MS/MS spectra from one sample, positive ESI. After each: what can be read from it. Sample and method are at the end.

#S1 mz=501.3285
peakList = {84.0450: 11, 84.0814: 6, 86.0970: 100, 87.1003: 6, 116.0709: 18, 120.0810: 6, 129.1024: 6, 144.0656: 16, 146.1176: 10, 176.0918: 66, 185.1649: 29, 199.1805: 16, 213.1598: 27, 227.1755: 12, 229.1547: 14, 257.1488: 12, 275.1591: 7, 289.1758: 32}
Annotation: Best ion formula, uncertain: C24H45N4O7+. It comes off at 326 s.
Annotated peaks: 84.0450: C4H6NO+; 84.0814: C5H10N+; 86.0970: C5H12N+; 116.0709: C5H10NO2+; 129.1024: C6H13N2O+; 144.0656: C6H10NO3+; 146.1176: C7H16NO2+; 176.0918: C7H14NO4+; 185.1649: C10H21N2O+; 199.1805: C11H23N2O+; 213.1598: C11H21N2O2+; 227.1755: C12H23N2O2+; 229.1547: C11H21N2O3+; 289.1758: C13H25N2O5+

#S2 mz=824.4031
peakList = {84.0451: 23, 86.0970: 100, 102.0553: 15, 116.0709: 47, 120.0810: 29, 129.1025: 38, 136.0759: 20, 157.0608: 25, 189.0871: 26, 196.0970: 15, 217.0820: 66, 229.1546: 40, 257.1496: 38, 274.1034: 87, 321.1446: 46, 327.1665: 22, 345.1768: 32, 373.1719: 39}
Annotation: Low-mass fragments fit 157.0608 C6H9N2O3+, 136.0759 C8H10NO+, 129.1025 C6H13N2O+, 116.0709 C5H10NO2+, 102.0553 C4H8NO2+, 86.0970 C5H12N+, 84.0451 C4H6NO+. Often a marker: 136.0759 (tyrosine immonium), 86.0970 (leucine or isoleucine immonium), 84.0451 (glutamate or glutamine fragment); isomers are possible. It comes off at 327 s.

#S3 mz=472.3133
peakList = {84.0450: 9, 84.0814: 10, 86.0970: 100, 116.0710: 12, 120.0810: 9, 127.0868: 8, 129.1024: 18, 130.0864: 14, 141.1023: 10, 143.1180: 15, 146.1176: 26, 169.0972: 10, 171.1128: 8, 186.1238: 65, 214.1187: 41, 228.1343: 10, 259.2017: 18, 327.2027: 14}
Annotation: C22H42N5O6+; most likely C22H41N5O6 as [M+H]+. No structure assigned. A better scan would help confirm this. It comes off at 328 s.
Annotated peaks: 84.0450: C4H6NO+; 84.0814: C5H10N+; 86.0970: C5H12N+; 116.0710: C5H10NO2+; 127.0868: C6H11N2O+; 129.1024: C6H13N2O+; 130.0864: C6H12NO2+; 141.1023: C7H13N2O+; 143.1180: C7H15N2O+; 146.1176: C7H16NO2+; 169.0972: C8H13N2O2+; 171.1128: C8H15N2O2+; 186.1238: C8H16N3O2+; 214.1187: C9H16N3O3+; 228.1343: C10H18N3O3+; 259.2017: C13H27N2O3+; 327.2027: C15H27N4O4+

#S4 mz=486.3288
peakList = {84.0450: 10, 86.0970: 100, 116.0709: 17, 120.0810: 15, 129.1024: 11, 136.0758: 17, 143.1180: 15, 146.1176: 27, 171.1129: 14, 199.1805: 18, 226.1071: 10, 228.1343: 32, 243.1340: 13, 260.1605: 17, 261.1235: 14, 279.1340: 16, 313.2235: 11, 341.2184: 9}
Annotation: Best ion formula, uncertain: C23H44N5O6+. A better scan would help confirm this. It comes off at 328 s.
Annotated peaks: 84.0450: C4H6NO+; 86.0970: C5H12N+; 116.0709: C5H10NO2+; 129.1024: C6H13N2O+; 136.0758: C8H10NO+; 143.1180: C7H15N2O+; 146.1176: C7H16NO2+; 171.1129: C8H15N2O2+; 199.1805: C11H23N2O+; 226.1071: C11H16NO4+; 228.1343: C10H18N3O3+; 243.1340: C11H19N2O4+; 260.1605: C11H22N3O4+; 261.1235: C14H17N2O3+; 313.2235: C15H29N4O3+; 341.2184: C16H29N4O4+

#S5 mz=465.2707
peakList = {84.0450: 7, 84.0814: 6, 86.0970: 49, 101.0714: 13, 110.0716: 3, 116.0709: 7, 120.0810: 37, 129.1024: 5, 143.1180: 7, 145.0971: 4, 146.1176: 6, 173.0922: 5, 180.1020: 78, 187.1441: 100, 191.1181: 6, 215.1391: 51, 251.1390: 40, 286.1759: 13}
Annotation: Tentative formulas, best first: C23H37N4O6+ 0.34. Low-mass fragments fit 146.1176 C7H16NO2+, 143.1180 C7H15N2O+, 129.1024 C6H13N2O+, 116.0709 C5H10NO2+, 101.0714 C4H9N2O+, 86.0970 C5H12N+, 84.0814 C5H10N+, 84.0450 C4H6NO+. Often a marker: 86.0970 (leucine or isoleucine immonium); isomers are possible. It comes off at 329 s.

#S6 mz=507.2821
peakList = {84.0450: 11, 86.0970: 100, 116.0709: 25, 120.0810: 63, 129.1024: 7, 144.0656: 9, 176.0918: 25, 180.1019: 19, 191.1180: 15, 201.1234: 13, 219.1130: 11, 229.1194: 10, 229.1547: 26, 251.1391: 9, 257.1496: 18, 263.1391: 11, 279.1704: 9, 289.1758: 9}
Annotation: C25H39N4O7+; most likely C25H38N4O7 as [M+H]+. No structure assigned. A better scan would help confirm this. It comes off at 330 s.
Annotated peaks: 84.0450: C4H6NO+; 86.0970: C5H12N+; 116.0709: C5H10NO2+; 129.1024: C6H13N2O+; 144.0656: C6H10NO3+; 176.0918: C7H14NO4+; 180.1019: C10H14NO2+; 191.1180: C11H15N2O+; 201.1234: C9H17N2O3+; 219.1130: C12H15N2O2+; 229.1194: C10H17N2O4+; 229.1547: C11H21N2O3+; 251.1391: C13H19N2O3+; 257.1496: C12H21N2O4+; 263.1391: C14H19N2O3+; 279.1704: C15H23N2O3+; 289.1758: C13H25N2O5+

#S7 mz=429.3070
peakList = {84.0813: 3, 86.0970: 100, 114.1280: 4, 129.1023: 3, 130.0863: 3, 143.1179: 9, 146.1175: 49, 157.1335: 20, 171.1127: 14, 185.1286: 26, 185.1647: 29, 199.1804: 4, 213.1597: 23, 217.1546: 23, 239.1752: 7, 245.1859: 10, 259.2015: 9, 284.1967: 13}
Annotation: C21H41N4O5+; most likely C21H40N4O5 as [M+H]+. No structure assigned. It comes off at 333 s.
Annotated peaks: 86.0970: C5H12N+; 114.1280: C7H16N+; 143.1179: C7H15N2O+; 146.1175: C7H16NO2+; 157.1335: C8H17N2O+; 171.1127: C8H15N2O2+; 185.1286: C9H17N2O2+; 185.1647: C10H21N2O+; 213.1597: C11H21N2O2+; 217.1546: C10H21N2O3+; 239.1752: C13H23N2O2+; 245.1859: C12H25N2O3+; 259.2015: C13H27N2O3+; 284.1967: C14H26N3O3+

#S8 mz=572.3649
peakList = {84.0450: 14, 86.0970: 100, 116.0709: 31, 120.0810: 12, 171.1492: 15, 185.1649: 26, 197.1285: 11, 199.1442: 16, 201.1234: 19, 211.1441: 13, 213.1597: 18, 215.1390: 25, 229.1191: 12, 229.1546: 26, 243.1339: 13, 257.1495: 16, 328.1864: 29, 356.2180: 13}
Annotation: C27H50N5O8+; most likely C27H49N5O8 as [M+H]+. No structure assigned. A better scan would help confirm this. It comes off at 334 s.
Annotated peaks: 84.0450: C4H6NO+; 86.0970: C5H12N+; 116.0709: C5H10NO2+; 171.1492: C9H19N2O+; 185.1649: C10H21N2O+; 197.1285: C10H17N2O2+; 199.1442: C10H19N2O2+; 201.1234: C9H17N2O3+; 211.1441: C11H19N2O2+; 213.1597: C11H21N2O2+; 215.1390: C10H19N2O3+; 229.1191: C10H17N2O4+; 229.1546: C11H21N2O3+; 243.1339: C11H19N2O4+; 257.1495: C12H21N2O4+; 328.1864: C15H26N3O5+; 356.2180: C17H30N3O5+

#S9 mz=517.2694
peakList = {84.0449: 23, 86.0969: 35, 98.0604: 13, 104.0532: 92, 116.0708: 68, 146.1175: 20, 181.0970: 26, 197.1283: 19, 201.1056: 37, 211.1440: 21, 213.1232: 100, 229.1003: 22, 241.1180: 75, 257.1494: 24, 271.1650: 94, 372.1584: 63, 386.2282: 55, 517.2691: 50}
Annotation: Best ion formula, uncertain: C23H41N4O7S+. It comes off at 338 s.
Annotated peaks: 84.0449: C4H6NO+; 86.0969: C5H12N+; 98.0604: C5H8NO+; 104.0532: C4H10NS+; 116.0708: C5H10NO2+; 146.1175: C7H16NO2+; 181.0970: C9H13N2O2+; 197.1283: C10H17N2O2+; 201.1056: C9H17N2OS+; 211.1440: C11H19N2O2+; 213.1232: C10H17N2O3+; 229.1003: C10H17N2O2S+; 241.1180: C11H17N2O4+; 257.1494: C12H21N2O4+; 271.1650: C13H23N2O4+; 372.1584: C16H26N3O5S+; 386.2282: C18H32N3O6+; 517.2691: precursor

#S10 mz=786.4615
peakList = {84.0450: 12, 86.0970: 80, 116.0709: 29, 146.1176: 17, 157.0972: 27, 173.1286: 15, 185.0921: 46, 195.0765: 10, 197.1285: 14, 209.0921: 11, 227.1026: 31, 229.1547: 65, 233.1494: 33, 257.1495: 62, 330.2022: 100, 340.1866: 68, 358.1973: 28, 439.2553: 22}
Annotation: Low-mass fragments fit 173.1286 C8H17N2O2+, 157.0972 C7H13N2O2+, 146.1176 C7H16NO2+, 116.0709 C5H10NO2+, 86.0970 C5H12N+, 84.0450 C4H6NO+. Often a marker: 86.0970 (leucine or isoleucine immonium); isomers are possible. It comes off at 339 s.

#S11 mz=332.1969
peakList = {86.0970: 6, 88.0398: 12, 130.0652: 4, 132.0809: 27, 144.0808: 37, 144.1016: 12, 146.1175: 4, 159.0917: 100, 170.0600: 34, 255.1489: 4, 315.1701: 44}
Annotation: [M+H]+ of C18H25N3O3; probably COC(=O)C(CC(C)C)NC(=O)C(N)Cc1c[nH]c2ccccc12 or a near isomer. It comes off at 340 s.
Annotated peaks: 86.0970: C5H12N+; 88.0398: C3H6NO2+; 130.0652: C9H8N+; 132.0809: C9H10N+; 144.0808: C10H10N+; 144.1016: C7H14NO2+; 159.0917: C10H11N2+; 170.0600: C11H8NO+; 315.1701: C18H23N2O3+
Chance of each structure for C18H25N3O3 [M+H]+: COC(=O)C(CC(C)C)NC(=O)C(N)Cc1c[nH]c2ccccc12 (74%); other (26%)

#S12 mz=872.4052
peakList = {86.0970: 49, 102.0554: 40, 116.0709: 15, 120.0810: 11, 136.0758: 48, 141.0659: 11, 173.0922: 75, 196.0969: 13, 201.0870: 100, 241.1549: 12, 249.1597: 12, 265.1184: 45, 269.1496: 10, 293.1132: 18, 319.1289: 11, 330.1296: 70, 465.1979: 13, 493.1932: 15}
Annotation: Low-mass fragments fit 173.0922 C7H13N2O3+, 141.0659 C6H9N2O2+, 136.0758 C8H10NO+, 116.0709 C5H10NO2+, 102.0554 C4H8NO2+, 86.0970 C5H12N+. Often a marker: 136.0758 (tyrosine immonium), 86.0970 (leucine or isoleucine immonium); isomers are possible. It comes off at 341 s.

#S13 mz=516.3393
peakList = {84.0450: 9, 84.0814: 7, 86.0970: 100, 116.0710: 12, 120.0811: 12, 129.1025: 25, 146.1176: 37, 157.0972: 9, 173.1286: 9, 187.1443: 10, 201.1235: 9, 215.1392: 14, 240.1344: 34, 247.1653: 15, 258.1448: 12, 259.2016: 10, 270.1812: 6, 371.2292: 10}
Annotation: C24H46N5O7+; most likely C24H45N5O7 as [M+H]+. No structure assigned. It comes off at 342 s.
Annotated peaks: 84.0450: C4H6NO+; 84.0814: C5H10N+; 86.0970: C5H12N+; 116.0710: C5H10NO2+; 129.1025: C6H13N2O+; 146.1176: C7H16NO2+; 157.0972: C7H13N2O2+; 173.1286: C8H17N2O2+; 187.1443: C9H19N2O2+; 201.1235: C9H17N2O3+; 215.1392: C10H19N2O3+; 240.1344: C11H18N3O3+; 247.1653: C11H23N2O4+; 258.1448: C11H20N3O4+; 259.2016: C13H27N2O3+; 270.1812: C13H24N3O3+; 371.2292: C17H31N4O5+

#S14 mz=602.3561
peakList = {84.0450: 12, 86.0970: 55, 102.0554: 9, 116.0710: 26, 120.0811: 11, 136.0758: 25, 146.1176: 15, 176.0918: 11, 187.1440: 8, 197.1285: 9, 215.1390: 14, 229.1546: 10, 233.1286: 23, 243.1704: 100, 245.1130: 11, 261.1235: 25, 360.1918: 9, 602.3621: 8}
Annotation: Low-mass fragments fit 146.1176 C7H16NO2+, 136.0758 C8H10NO+, 116.0710 C5H10NO2+, 102.0554 C4H8NO2+, 86.0970 C5H12N+, 84.0450 C4H6NO+. Often a marker: 136.0758 (tyrosine immonium), 86.0970 (leucine or isoleucine immonium); isomers are possible. It comes off at 343 s.

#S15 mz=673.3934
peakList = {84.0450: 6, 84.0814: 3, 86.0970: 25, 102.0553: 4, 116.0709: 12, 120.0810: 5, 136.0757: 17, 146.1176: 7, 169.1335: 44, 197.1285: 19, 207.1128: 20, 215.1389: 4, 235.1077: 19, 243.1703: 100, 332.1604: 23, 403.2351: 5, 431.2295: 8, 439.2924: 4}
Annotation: Low-mass fragments fit 169.1335 C9H17N2O+, 146.1176 C7H16NO2+, 136.0757 C8H10NO+, 116.0709 C5H10NO2+, 86.0970 C5H12N+, 84.0450 C4H6NO+. Often a marker: 136.0757 (tyrosine immonium), 86.0970 (leucine or isoleucine immonium); isomers are possible. It comes off at 343 s.

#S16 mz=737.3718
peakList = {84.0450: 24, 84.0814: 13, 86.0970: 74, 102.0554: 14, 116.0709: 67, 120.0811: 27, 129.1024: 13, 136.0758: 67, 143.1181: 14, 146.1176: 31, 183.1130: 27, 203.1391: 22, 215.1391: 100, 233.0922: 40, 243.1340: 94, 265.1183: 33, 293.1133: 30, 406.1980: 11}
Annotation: Best ion formula, uncertain: C34H53N6O12+. It comes off at 343 s.
Annotated peaks: 84.0450: C4H6NO+; 84.0814: C5H10N+; 86.0970: C5H12N+; 102.0554: C4H8NO2+; 116.0709: C5H10NO2+; 129.1024: C6H13N2O+; 136.0758: C8H10NO+; 143.1181: C7H15N2O+; 146.1176: C7H16NO2+; 183.1130: C9H15N2O2+; 203.1391: C9H19N2O3+; 215.1391: C10H19N2O3+; 233.0922: C12H13N2O3+; 243.1340: C11H19N2O4+; 265.1183: C13H17N2O4+; 293.1133: C14H17N2O5+; 406.1980: C20H28N3O6+

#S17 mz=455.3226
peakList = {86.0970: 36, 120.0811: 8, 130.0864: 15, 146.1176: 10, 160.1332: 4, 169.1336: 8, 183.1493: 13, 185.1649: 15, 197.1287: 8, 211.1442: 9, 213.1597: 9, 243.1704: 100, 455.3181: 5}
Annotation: Best ion formula, uncertain: C23H43N4O5+. It comes off at 344 s.
Annotated peaks: 86.0970: C5H12N+; 130.0864: C6H12NO2+; 146.1176: C7H16NO2+; 160.1332: C8H18NO2+; 169.1336: C9H17N2O+; 183.1493: C10H19N2O+; 185.1649: C10H21N2O+; 197.1287: C10H17N2O2+; 211.1442: C11H19N2O2+; 213.1597: C11H21N2O2+; 243.1704: C12H23N2O3+; 455.3181: precursor

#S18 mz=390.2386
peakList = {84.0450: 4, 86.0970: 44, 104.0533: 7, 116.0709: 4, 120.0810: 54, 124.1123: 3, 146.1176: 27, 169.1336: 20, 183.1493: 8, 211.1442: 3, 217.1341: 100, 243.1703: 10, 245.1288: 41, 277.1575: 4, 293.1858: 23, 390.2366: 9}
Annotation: C21H32N3O4+; most likely C21H31N3O4 as [M+H]+. No structure assigned. A better scan would help confirm this. It comes off at 345 s.
Annotated peaks: 86.0970: C5H12N+; 146.1176: C7H16NO2+; 169.1336: C9H17N2O+; 183.1493: C10H19N2O+; 217.1341: C13H17N2O+; 243.1703: C12H23N2O3+; 245.1288: C14H17N2O2+; 293.1858: C16H25N2O3+; 390.2366: precursor

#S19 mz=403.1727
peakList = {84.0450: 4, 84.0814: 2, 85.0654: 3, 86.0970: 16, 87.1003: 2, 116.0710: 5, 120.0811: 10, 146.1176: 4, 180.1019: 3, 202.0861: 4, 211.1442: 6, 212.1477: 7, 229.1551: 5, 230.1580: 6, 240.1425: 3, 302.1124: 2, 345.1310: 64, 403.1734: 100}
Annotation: Tentative formulas, best first: C18H31N2O4S2+ 0.14. Low-mass fragments fit 146.1176 C7H16NO2+, 116.0710 C5H10NO2+, 86.0970 C5H12N+, 84.0450 C4H6NO+. Often a marker: 86.0970 (leucine or isoleucine immonium); isomers are possible. It comes off at 347 s.

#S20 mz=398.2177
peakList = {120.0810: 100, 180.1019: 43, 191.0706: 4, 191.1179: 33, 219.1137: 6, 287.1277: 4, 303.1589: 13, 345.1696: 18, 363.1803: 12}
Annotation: Best ion formula, uncertain: C20H32NO7+. This ion alone may not settle the call. It comes off at 348 s.
Annotated peaks: 180.1019: C10H14NO2+; 303.1589: C18H23O4+; 345.1696: C20H25O5+; 363.1803: C20H27O6+

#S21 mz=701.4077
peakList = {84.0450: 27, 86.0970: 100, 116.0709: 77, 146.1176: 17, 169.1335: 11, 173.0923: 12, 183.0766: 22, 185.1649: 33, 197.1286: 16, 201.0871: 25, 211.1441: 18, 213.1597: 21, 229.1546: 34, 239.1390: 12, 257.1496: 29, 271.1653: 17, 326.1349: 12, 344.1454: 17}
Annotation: Tentative formulas, best first: C41H54FN4O5+ 0.29; C32H57N6O11+ 0.11. Low-mass fragments fit 173.0923 C7H13N2O3+, 169.1335 C9H17N2O+, 146.1176 C7H16NO2+, 116.0709 C5H10NO2+, 86.0970 C5H12N+, 84.0450 C4H6NO+. Often a marker: 86.0970 (leucine or isoleucine immonium), 84.0450 (glutamate or glutamine fragment); isomers are possible. It comes off at 348 s.

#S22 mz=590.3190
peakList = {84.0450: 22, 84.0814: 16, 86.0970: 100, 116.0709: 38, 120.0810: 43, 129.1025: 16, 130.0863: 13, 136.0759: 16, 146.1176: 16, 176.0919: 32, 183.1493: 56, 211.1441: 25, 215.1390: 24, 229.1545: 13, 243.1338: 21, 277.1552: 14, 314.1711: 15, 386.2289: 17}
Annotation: Tentative formulas, best first: C29H44N5O8+ 0.10. Low-mass fragments fit 146.1176 C7H16NO2+, 136.0759 C8H10NO+, 130.0863 C6H12NO2+, 129.1025 C6H13N2O+, 116.0709 C5H10NO2+, 86.0970 C5H12N+, 84.0814 C5H10N+, 84.0450 C4H6NO+. Often a marker: 136.0759 (tyrosine immonium), 86.0970 (leucine or isoleucine immonium), 84.0814 (lysine or pipecolate immonium); isomers are possible. It comes off at 349 s.

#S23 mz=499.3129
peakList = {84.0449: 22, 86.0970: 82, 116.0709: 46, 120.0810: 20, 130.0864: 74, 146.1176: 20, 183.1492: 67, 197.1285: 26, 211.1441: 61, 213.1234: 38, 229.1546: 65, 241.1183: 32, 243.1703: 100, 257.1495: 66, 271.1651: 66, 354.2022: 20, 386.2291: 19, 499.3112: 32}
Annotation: Best ion formula, uncertain: C24H43N4O7+. It comes off at 349 s.
Annotated peaks: 84.0449: C4H6NO+; 86.0970: C5H12N+; 116.0709: C5H10NO2+; 130.0864: C6H12NO2+; 146.1176: C7H16NO2+; 183.1492: C10H19N2O+; 197.1285: C10H17N2O2+; 211.1441: C11H19N2O2+; 213.1234: C10H17N2O3+; 229.1546: C11H21N2O3+; 241.1183: C11H17N2O4+; 243.1703: C12H23N2O3+; 257.1495: C12H21N2O4+; 271.1651: C13H23N2O4+; 354.2022: C17H28N3O5+; 386.2291: C18H32N3O6+; 499.3112: precursor

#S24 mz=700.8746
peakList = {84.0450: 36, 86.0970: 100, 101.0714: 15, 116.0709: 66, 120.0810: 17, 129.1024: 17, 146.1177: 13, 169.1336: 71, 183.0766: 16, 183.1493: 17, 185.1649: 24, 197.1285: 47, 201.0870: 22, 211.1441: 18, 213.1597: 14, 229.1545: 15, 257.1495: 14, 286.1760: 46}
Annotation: Low-mass fragments fit 169.1336 C9H17N2O+, 146.1177 C7H16NO2+, 129.1024 C6H13N2O+, 116.0709 C5H10NO2+, 101.0714 C4H9N2O+, 86.0970 C5H12N+, 84.0450 C4H6NO+. Often a marker: 86.0970 (leucine or isoleucine immonium), 84.0450 (glutamate or glutamine fragment); isomers are possible. It comes off at 350 s.

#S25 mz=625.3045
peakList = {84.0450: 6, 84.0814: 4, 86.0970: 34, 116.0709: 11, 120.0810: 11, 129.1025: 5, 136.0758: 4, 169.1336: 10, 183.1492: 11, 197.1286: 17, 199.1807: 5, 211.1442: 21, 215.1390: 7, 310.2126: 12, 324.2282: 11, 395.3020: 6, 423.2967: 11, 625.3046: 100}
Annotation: Low-mass fragments fit 169.1336 C9H17N2O+, 136.0758 C8H10NO+, 129.1025 C6H13N2O+, 116.0709 C5H10NO2+, 86.0970 C5H12N+, 84.0814 C5H10N+, 84.0450 C4H6NO+. Often a marker: 86.0970 (leucine or isoleucine immonium), 84.0450 (glutamate or glutamine fragment); isomers are possible. It comes off at 350 s.

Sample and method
Source given for the study: Lingulodinium
MS platform: Q Exactive
Preparation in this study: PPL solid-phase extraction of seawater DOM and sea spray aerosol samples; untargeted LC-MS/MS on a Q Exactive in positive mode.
Sample metadata: method: positive mode; material: seawater dissolved organic matter (PPL extracted); setting: coastal pier, red tide bloom
Title: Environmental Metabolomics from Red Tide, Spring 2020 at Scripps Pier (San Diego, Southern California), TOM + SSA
